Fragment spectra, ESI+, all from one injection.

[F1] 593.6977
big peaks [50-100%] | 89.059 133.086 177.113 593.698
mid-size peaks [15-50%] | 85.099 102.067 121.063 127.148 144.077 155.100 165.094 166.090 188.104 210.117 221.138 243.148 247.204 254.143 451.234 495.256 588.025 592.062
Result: Fragments with one fitting formula: 127.148 C9H19+, 89.059 C4H9O2+. Possible markers: 89.059 (polyethylene glycol unit). No formula scored well. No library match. Elutes at 374 s.

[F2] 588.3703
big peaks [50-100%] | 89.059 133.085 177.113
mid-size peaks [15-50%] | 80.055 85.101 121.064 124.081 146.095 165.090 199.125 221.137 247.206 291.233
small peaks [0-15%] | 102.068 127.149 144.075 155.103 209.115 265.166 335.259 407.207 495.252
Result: Fragments with one fitting formula: 144.075 C5H10N3O2+, 127.149 C9H19+, 89.059 C4H9O2+, 85.101 C6H13+. Possible markers: 89.059 (polyethylene glycol unit). No formula scored well. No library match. Elutes at 374 s.

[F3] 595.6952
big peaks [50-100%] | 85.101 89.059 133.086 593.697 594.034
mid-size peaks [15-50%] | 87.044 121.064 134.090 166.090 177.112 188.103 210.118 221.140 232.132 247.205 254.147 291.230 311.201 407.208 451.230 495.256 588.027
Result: Fragments with one fitting formula: 133.086 C6H13O3+, 89.059 C4H9O2+, 87.044 C4H7O2+, 85.101 C6H13+. Possible markers: 133.086 (polyethylene glycol unit), 89.059 (polyethylene glycol unit). No formula scored well. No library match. Elutes at 374 s.

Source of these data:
Source: Homo sapiens
MS platform: maXis
Study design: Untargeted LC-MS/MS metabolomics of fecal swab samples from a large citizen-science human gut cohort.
Material: feces
Extract: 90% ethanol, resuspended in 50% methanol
Dataset: AmericanGut3K dataset
